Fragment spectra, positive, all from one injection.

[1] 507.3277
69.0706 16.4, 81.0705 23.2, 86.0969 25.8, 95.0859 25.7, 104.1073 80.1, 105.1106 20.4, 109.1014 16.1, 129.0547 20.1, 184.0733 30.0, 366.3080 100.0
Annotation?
Best ion formula, uncertain: C25H49NO7P+. What was isolated is the M+1 isotope of that ion. RT 15.0 min.

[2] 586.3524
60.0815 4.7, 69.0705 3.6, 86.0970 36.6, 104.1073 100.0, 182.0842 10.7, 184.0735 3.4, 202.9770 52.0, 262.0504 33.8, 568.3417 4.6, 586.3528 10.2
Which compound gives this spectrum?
Low-mass fragments fit 104.1073 C5H14NO+, 86.0970 C5H12N+. Commonly read as 104.1073 (choline), though other structures fit. RT 15.1 min.

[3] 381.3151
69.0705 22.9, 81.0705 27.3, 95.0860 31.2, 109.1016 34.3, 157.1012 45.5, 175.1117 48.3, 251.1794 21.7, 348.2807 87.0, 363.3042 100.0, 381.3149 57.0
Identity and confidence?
Best ion formula, uncertain: C27H41O+. Likely class: Steroids and steroid derivatives. RT 15.1 min.
Peak assignments: 69.0705 C5H9+; 81.0705 C6H9+; 95.0860 C7H11+; 109.1016 C8H13+; 157.1012 C12H13+; 175.1117 C12H15O+; 251.1794 C19H23+ loss of C8H18O; 381.3149 C27H41O+ (precursor)

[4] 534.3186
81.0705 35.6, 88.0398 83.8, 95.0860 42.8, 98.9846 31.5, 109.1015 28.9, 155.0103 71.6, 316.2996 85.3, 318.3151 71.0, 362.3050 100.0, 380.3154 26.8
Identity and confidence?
Best ion formula, uncertain: C26H49NO8P+. This spectrum alone may not be enough to confirm it. RT 15.1 min.
Peak assignments: 81.0705 C6H9+; 88.0398 C3H6NO2+; 95.0860 C7H11+; 98.9846 H4O4P+; 109.1015 C8H13+; 155.0103 C3H8O5P+
Chance of each structure for C26H48NO8P [M+H]+: CCCc1oc(CCCCCCCCC(=O)OCC(O)COP(=O)([O-])OCC[N+](C)(C)C)c(C)c1C (in silico), p=0.04; something else, p=0.96

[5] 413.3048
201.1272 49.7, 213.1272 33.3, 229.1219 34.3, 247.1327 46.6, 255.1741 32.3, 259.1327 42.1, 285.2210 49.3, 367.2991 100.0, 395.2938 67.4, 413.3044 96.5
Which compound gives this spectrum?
Composition C27H41O3+; not identified further. RT 15.1 min.
Peak assignments: 201.1272 C14H17O+; 213.1272 C15H17O+; 247.1327 C15H19O3+ loss of C12H22; 255.1741 C18H23O+ loss of C9H18O2; 259.1327 C16H19O3+ loss of C11H22; 285.2210 C20H29O+ loss of C7H12O2; 413.3044 C27H41O3+ (precursor)

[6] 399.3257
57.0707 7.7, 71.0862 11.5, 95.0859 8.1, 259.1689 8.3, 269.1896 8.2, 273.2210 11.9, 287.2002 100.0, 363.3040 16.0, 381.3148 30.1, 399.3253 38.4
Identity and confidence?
Composition C27H43O2+; not identified further. RT 15.1 min.

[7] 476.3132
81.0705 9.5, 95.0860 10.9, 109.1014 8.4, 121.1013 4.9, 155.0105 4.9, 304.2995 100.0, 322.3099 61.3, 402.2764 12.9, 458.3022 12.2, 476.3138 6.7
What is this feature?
Composition C24H47NO6P+; not identified further. RT 15.2 min.

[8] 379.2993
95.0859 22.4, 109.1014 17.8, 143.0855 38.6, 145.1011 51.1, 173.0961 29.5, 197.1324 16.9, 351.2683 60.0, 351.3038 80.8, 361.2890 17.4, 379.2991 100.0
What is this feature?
C27H39O+; most likely C27H42O3 as [M+H-2H2O]+. No structure assigned. RT 15.3 min.
Peak assignments: 95.0859 C7H11+; 109.1014 C8H13+; 143.0855 C11H11+; 145.1011 C11H13+; 173.0961 C12H13O+; 197.1324 C15H17+ loss of C12H22O; 351.2683 C25H35O+ loss of C2H4; 361.2890 C27H37+ loss of H2O; 379.2991 C27H39O+ (precursor)

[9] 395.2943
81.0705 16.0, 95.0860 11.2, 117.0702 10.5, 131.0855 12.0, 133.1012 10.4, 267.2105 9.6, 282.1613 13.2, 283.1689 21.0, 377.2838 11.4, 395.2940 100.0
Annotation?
Composition C27H39O2+; not identified further. RT 15.3 min.
Peak assignments: 81.0705 C6H9+; 95.0860 C7H11+; 117.0702 C9H9+; 131.0855 C10H11+; 133.1012 C10H13+; 267.2105 C20H27+ loss of C7H12O2; 282.1613 C19H22O2+•; 377.2838 C27H37O+ loss of H2O; 395.2940 C27H39O2+ (precursor)

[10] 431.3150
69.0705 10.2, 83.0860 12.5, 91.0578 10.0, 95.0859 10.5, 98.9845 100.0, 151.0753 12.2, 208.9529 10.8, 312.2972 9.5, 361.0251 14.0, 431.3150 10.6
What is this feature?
Best ion formula, uncertain: C27H43O4+. Some main peaks are unassigned, so the spectrum may be mixed. RT 15.4 min.

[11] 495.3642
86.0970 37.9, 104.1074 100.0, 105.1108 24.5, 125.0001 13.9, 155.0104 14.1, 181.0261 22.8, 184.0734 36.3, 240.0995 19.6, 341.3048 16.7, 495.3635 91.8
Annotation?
Low-mass fragments fit 104.1074 C5H14NO+, 86.0970 C5H12N+. Commonly read as 104.1074 (choline), though other structures fit. RT 15.4 min.

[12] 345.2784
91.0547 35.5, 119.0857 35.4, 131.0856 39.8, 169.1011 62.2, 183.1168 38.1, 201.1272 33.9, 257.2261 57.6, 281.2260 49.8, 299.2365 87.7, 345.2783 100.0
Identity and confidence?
Best ion formula, uncertain: C23H37O2+. RT 15.4 min.
Peak assignments: 91.0547 C7H7+; 119.0857 C9H11+; 131.0856 C10H11+; 169.1011 C13H13+ loss of C10H24O2; 183.1168 C14H15+ loss of C9H22O2; 201.1272 C14H17O+ loss of C9H20O; 257.2261 C19H29+ loss of C4H8O2; 345.2783 C23H37O2+ (precursor)

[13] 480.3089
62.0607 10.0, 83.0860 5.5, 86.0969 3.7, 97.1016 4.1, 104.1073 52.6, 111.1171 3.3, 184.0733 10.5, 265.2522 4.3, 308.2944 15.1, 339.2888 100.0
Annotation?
Composition C23H47NO7P+; not identified further. RT 15.5 min.

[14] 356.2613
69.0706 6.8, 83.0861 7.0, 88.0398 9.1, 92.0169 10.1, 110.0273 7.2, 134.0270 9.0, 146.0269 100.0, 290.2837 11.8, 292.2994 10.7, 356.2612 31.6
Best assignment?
Best ion formula, uncertain: C20H38NO2S+. RT 15.6 min.
Peak assignments: 69.0706 C5H9+; 83.0861 C6H11+; 88.0398 C3H6NO2+; 92.0169 C2H6NOS+; 110.0273 C2H8NO2S+; 134.0270 C4H8NO2S+; 146.0269 C5H8NO2S+; 356.2612 C20H38NO2S+ (precursor)

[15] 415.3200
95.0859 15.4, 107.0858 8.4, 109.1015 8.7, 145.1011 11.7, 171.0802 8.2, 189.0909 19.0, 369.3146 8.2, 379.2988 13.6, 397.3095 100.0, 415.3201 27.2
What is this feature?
Composition C27H43O3+; not identified further. RT 15.7 min.

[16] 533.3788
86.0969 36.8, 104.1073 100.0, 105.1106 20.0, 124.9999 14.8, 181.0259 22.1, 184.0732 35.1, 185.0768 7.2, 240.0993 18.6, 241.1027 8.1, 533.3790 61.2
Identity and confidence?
Tentatively the lipid LPC O-20:3 (C28H54NO6P, [M+H]+). What was isolated is the M+1 isotope of that ion. RT 15.7 min.

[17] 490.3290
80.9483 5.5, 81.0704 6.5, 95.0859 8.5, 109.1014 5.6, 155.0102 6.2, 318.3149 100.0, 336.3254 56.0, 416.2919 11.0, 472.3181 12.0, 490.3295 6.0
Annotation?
Composition C25H49NO6P+; not identified further. RT 15.7 min.

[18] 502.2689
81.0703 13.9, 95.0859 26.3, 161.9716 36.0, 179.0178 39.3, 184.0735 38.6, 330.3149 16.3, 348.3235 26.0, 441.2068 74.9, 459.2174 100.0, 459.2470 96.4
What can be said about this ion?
Low-mass fragments fit 95.0859 C7H11+, 81.0703 C6H9+. RT 15.7 min.

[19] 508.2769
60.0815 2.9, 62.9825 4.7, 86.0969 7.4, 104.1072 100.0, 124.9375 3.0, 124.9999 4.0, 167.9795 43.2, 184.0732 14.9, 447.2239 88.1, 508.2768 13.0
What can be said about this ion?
Low-mass fragments fit 104.1072 C5H14NO+, 86.0969 C5H12N+. Commonly read as 104.1072 (choline), though other structures fit. RT 15.7 min.

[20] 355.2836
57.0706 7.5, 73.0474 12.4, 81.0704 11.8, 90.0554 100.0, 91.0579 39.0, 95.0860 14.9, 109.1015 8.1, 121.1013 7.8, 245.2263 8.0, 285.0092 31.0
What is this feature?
Composition C21H39O4+; not identified further. Some main peaks are unassigned, so the spectrum may be mixed. RT 15.8 min.

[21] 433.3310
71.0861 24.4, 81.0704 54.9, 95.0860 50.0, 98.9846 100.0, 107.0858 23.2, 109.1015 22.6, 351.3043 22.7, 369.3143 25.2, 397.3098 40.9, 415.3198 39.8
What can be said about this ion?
Composition C27H45O4+; not identified further. RT 15.8 min.
Peak assignments: 71.0861 C5H11+; 81.0704 C6H9+; 95.0860 C7H11+; 107.0858 C8H11+; 109.1015 C8H13+

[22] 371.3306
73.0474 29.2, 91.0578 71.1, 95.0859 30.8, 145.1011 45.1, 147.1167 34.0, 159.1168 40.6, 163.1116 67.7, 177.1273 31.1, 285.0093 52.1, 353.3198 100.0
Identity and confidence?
Composition C26H43O+; not identified further. RT 15.8 min.
Peak assignments: 95.0859 C7H11+; 145.1011 C11H13+; 147.1167 C11H15+; 159.1168 C12H15+; 163.1116 C11H15O+; 177.1273 C12H17O+ loss of C14H26

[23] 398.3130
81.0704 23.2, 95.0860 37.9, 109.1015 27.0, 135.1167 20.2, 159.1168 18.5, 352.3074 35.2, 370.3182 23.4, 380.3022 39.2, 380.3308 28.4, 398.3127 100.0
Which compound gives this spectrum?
Low-mass fragments fit 159.1168 C12H15+, 135.1167 C10H15+, 109.1015 C8H13+, 95.0860 C7H11+, 81.0704 C6H9+. RT 15.8 min.

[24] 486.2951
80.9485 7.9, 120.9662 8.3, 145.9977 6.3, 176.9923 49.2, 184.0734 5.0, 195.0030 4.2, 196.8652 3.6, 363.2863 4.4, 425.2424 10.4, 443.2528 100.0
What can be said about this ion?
Composition C23H46NNaO6P+; not identified further. RT 15.9 min.

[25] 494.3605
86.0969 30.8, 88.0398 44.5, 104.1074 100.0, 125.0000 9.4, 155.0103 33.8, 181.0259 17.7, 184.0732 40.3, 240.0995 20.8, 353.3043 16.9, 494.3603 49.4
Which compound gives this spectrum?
Tentatively the lipid LPC O-17:1 (C25H52NO6P, [M+H]+). RT 15.9 min.
Peak assignments: 86.0969 C5H12N+; 88.0398 C3H6NO2+; 104.1074 C5H14NO+; 125.0000 C2H6O4P+; 155.0103 C3H8O5P+; 181.0259 C5H10O5P+; 184.0732 C5H15NO4P+; 240.0995 C8H19NO5P+; 494.3603 C25H53NO6P+ (precursor)

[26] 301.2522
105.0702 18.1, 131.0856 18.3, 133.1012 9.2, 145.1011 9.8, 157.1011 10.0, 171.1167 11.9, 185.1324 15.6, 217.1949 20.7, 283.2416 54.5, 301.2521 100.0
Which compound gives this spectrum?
Composition C21H33O+; not identified further. RT 15.9 min.
Peak assignments: 105.0702 C8H9+ loss of C13H24O; 131.0856 C10H11+ loss of C11H22O; 133.1012 C10H13+ loss of C11H20O; 145.1011 C11H13+ loss of C10H20O; 157.1011 C12H13+ loss of C9H20O; 171.1167 C13H15+ loss of C8H18O; 185.1324 C14H17+ loss of C7H16O; 217.1949 C16H25+ loss of C5H8O; 301.2521 C21H33O+ (precursor)

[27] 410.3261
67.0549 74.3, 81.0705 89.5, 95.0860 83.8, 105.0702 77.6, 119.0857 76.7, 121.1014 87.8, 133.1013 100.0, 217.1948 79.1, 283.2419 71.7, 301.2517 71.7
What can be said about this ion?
Tentatively the lipid MG 21:4 (C24H40O4, [M+NH4]+). RT 15.9 min.
Peak assignments: 67.0549 C5H7+; 81.0705 C6H9+; 95.0860 C7H11+; 105.0702 C8H9+; 119.0857 C9H11+; 133.1013 C10H13+; 217.1948 C16H25+ loss of C8H19NO4; 283.2419 C21H31+ loss of C3H13NO4

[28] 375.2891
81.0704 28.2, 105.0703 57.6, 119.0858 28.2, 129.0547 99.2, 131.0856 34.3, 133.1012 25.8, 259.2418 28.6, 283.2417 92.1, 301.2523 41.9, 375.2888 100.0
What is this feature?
Probably MG 21:4, C24H40O4, as [M+H-H2O]+. RT 15.9 min.
Peak assignments: 81.0704 C6H9+; 105.0703 C8H9+; 119.0858 C9H11+; 129.0547 C6H9O3+; 131.0856 C10H11+; 133.1012 C10H13+; 259.2418 C19H31+ loss of C5H8O3; 375.2888 C24H39O3+ (precursor)

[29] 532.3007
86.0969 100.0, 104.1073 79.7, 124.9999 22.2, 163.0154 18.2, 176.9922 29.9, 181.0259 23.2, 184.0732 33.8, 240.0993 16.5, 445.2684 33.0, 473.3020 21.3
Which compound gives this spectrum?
Best ion formula, uncertain: C24H48NNaO8P+. RT 15.9 min.
Peak assignments: 86.0969 C5H12N+; 104.1073 C5H14NO+; 176.9922 C3H7NaO5P+; 473.3020 C23H47NaO6P+ loss of CHNO2

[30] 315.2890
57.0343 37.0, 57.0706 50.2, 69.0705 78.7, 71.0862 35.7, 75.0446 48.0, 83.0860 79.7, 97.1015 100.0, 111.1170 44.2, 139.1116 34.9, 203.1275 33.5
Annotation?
Probably MG O-16:1, C19H38O3, as [M+H]+. RT 16.0 min.
Peak assignments: 57.0343 C3H5O+; 57.0706 C4H9+; 69.0705 C5H9+; 71.0862 C5H11+; 75.0446 C3H7O2+; 83.0860 C6H11+; 97.1015 C7H13+; 111.1170 C8H15+; 139.1116 C9H15O+ loss of C10H24O2

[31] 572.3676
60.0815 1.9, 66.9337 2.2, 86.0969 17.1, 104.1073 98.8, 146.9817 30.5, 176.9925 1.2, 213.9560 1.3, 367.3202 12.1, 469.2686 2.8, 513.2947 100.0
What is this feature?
Composition C28H56NNaO7P+; not identified further. RT 16.0 min.
Peak assignments: 86.0969 C5H12N+; 104.1073 C5H14NO+; 146.9817 C2H5NaO4P+; 367.3202 C21H44NaO3+

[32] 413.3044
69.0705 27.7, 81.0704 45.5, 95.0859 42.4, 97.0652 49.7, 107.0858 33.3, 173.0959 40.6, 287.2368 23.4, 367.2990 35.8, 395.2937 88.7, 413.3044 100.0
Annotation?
Composition C27H41O3+; not identified further. RT 16.0 min.
Peak assignments: 69.0705 C5H9+; 81.0704 C6H9+; 95.0859 C7H11+; 97.0652 C6H9O+; 107.0858 C8H11+; 173.0959 C12H13O+; 287.2368 C20H31O+ loss of C7H10O2; 413.3044 C27H41O3+ (precursor)

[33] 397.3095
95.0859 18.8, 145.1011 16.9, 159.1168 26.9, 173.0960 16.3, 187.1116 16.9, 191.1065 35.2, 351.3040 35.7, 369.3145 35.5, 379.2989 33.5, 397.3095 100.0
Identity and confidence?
Composition C27H41O2+; not identified further. RT 16.0 min.
Peak assignments: 95.0859 C7H11+; 145.1011 C11H13+; 159.1168 C12H15+; 173.0960 C12H13O+; 187.1116 C13H15O+; 191.1065 C12H15O2+; 397.3095 C27H41O2+ (precursor)

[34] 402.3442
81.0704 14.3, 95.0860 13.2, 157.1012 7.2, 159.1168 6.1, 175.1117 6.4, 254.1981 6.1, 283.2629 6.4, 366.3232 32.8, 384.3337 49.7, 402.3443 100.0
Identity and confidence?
Precursor loses 2 H2O to 366.3232. Low-mass fragments fit 159.1168 C12H15+, 157.1012 C12H13+, 95.0860 C7H11+, 81.0704 C6H9+. RT 16.0 min.

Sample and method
Study organism: Bathymodiolus antarcticus|1684310
Instrument: Q Exactive
Study design: Spatial metabolomics of deep-sea mussel gill tissue hosting intracellular symbiotic bacteria. The UPLC-MS/MS assay profiles gill filament extracts from several Bathymodiolus and related mussel species, alongside blanks.
Preparation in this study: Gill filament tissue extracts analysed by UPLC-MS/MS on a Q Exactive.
Material: gill filament
Study: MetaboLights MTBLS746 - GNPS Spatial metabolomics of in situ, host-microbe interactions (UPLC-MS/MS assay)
